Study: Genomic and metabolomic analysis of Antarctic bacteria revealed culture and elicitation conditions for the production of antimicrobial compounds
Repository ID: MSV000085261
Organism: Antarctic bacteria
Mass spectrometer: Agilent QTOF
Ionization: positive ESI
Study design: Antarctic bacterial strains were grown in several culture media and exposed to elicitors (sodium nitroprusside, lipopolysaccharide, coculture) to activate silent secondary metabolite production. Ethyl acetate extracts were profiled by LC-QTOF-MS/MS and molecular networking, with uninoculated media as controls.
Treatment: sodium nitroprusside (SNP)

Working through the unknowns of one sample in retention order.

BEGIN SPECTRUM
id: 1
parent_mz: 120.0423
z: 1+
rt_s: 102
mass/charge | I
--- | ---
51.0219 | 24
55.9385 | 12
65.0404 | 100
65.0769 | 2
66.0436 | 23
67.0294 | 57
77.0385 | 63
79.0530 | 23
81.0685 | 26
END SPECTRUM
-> By mass alone: 77.0385 C6H5+, 67.0294 C3H3N2+.

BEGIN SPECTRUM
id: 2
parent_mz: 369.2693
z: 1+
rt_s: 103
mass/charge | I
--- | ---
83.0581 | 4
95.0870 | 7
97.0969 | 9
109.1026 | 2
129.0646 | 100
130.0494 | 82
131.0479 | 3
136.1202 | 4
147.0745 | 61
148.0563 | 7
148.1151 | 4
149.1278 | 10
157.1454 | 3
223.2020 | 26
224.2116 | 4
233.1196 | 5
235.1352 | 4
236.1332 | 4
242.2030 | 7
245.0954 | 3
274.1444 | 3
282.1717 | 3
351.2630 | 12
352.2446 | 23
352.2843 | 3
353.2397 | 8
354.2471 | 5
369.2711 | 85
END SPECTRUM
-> Likely formula C20H36N2O4 ([M+H]+, ion C20H37N2O4+). (p = 0.72).
Peaks:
  129.0646 = C5H9N2O2+
  130.0494 = C5H8NO3+
  147.0745 = C5H11N2O3+
  149.1278 = C6H17N2O2+
  351.2630 = C20H35N2O3+
  352.2446 = C20H34NO4+
  353.2397 = C19H33N2O4+
  369.2711 = C20H37N2O4+ (precursor)

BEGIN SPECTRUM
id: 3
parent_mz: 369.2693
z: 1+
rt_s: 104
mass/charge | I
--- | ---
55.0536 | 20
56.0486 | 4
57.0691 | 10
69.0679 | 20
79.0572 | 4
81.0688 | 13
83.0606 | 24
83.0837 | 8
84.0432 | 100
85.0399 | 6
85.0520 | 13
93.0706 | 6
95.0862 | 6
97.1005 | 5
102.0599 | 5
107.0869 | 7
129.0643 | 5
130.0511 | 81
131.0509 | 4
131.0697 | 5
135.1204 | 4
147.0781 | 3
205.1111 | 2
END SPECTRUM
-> Likely formula C20H36N2O4 ([M+H]+, ion C20H37N2O4+). A better scan would help confirm this. (p = 0.87).
Peaks:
  55.0536 = C4H7+
  56.0486 = C3H6N+
  57.0691 = C4H9+
  81.0688 = C6H9+
  83.0606 = C4H7N2+
  83.0837 = C6H11+
  84.0432 = C4H6NO+
  85.0399 = C3H5N2O+
  93.0706 = C7H9+
  95.0862 = C7H11+
  97.1005 = C7H13+
  129.0643 = C5H9N2O2+
  130.0511 = C5H8NO3+
  131.0697 = C6H11O3+

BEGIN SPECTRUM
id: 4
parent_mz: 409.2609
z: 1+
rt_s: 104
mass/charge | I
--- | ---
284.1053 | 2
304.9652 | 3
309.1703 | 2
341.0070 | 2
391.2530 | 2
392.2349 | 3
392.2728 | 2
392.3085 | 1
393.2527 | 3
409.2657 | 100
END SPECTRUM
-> Precursor loses NH3 to 392.2349, H2O to 391.2530.

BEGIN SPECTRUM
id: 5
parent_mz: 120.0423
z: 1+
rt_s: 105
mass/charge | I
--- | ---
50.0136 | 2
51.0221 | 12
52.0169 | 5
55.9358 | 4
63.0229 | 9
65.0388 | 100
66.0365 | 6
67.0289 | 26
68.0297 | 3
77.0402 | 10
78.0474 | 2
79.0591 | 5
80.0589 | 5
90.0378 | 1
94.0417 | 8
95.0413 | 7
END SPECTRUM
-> By mass alone: 67.0289 C3H3N2+, 65.0388 C5H5+.

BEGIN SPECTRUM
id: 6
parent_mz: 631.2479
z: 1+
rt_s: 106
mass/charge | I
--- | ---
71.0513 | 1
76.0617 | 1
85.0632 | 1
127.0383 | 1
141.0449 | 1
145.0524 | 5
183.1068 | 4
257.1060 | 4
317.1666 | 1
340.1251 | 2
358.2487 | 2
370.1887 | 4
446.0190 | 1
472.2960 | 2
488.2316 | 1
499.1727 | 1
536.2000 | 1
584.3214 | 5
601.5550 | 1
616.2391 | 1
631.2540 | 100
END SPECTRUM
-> Best ion formula, uncertain: C27H44NaO15+. A better scan would help confirm this.

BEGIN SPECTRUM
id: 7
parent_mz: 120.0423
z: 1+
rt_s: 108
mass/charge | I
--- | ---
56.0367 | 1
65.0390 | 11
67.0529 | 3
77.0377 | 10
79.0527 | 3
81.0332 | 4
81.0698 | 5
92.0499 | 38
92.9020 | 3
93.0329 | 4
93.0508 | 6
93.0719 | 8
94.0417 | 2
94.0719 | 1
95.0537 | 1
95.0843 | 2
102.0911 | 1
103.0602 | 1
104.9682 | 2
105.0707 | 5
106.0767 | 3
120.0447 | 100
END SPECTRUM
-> Precursor loses HNCO to 77.0377. By mass alone: 65.0390 C5H5+.

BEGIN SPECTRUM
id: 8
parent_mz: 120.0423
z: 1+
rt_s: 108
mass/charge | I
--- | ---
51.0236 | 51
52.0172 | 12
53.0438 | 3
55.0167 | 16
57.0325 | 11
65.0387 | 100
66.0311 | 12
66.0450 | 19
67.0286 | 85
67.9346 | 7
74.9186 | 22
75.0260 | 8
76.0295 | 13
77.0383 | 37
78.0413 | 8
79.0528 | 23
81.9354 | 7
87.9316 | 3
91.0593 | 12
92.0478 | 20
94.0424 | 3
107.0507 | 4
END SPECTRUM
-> Precursor loses CO to 92.0478. By mass alone: 65.0387 C5H5+, 57.0325 C3H5O+, 55.0167 C3H3O+, 52.0172 C3H2N+, 51.0236 C4H3+.

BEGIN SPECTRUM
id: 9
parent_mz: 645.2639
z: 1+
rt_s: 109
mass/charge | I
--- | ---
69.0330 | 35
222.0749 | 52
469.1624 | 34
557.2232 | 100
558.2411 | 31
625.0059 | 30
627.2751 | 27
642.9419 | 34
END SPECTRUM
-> Best ion formula, uncertain: C28H44NaO15+. The selected precursor is its M+2 isotope peak. (p = 0.61)

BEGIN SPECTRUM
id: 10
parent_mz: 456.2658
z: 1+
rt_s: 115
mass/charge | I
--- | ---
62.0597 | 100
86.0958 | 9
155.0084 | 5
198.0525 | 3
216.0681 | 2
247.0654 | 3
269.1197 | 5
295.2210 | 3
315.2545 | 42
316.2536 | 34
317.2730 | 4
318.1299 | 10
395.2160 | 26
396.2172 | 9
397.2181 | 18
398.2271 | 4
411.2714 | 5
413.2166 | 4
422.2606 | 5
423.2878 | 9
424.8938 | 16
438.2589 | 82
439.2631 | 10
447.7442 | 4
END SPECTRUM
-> By mass alone: 86.0958 C5H12N+, 62.0597 C2H8NO+.

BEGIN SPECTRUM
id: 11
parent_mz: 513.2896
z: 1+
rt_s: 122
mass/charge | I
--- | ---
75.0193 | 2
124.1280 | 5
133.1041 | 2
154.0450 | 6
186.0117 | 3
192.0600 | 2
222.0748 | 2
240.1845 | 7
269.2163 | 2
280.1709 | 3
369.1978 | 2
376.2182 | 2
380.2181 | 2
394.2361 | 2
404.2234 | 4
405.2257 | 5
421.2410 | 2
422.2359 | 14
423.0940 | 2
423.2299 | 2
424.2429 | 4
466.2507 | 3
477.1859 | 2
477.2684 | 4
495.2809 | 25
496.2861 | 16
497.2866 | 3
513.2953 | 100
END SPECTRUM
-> Precursor loses H2O to 495.2809, 2 H2O to 477.2684.

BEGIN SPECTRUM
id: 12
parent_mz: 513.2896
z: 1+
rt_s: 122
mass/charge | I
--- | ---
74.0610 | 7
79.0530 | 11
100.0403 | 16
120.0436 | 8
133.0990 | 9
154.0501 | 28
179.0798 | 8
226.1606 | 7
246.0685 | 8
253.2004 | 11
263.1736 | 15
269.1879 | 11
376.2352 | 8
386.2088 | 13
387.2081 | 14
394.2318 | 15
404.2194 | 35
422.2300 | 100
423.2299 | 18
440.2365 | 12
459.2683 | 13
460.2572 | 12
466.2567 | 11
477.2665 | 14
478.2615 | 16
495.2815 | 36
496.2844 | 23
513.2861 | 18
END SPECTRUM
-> Precursor loses H2O to 495.2815, 2 H2O to 477.2665, C3H9NO2 to 422.2300. By mass alone: 100.0403 C4H6NO2+, 74.0610 C3H8NO+.

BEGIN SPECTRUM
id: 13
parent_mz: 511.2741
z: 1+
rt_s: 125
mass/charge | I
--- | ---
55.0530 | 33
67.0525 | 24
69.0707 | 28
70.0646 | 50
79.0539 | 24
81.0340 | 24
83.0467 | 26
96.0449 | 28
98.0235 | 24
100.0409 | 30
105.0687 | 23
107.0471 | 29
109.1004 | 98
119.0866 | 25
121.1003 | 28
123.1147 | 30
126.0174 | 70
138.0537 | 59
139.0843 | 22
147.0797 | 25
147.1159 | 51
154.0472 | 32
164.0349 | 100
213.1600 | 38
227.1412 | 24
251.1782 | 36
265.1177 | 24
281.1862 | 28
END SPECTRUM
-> By mass alone: 98.0235 C4H4NO2+, 70.0646 C4H8N+, 69.0707 C5H9+, 55.0530 C4H7+. Often a marker: 70.0646 (proline immonium); isomers are possible.

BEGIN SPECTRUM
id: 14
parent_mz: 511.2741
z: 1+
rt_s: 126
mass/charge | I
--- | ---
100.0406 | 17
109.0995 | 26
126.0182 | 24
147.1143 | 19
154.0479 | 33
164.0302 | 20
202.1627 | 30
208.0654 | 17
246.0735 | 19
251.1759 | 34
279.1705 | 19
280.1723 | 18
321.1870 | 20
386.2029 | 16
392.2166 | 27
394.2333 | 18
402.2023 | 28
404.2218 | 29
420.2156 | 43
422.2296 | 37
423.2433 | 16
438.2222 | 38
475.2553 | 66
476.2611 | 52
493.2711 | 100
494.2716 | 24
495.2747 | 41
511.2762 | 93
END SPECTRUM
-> Precursor loses 2 H2O to 475.2553. By mass alone: 100.0406 C4H6NO2+.

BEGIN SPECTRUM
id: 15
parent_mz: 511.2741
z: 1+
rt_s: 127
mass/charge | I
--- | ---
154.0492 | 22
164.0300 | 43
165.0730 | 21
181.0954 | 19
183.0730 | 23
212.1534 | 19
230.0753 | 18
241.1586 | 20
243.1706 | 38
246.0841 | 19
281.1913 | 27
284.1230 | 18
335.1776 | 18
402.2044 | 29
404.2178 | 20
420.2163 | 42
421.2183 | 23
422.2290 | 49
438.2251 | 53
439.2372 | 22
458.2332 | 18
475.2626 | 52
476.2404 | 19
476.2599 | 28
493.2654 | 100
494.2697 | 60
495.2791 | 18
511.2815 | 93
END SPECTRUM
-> Precursor loses H2O to 493.2654, H2O + NH3 to 476.2404.
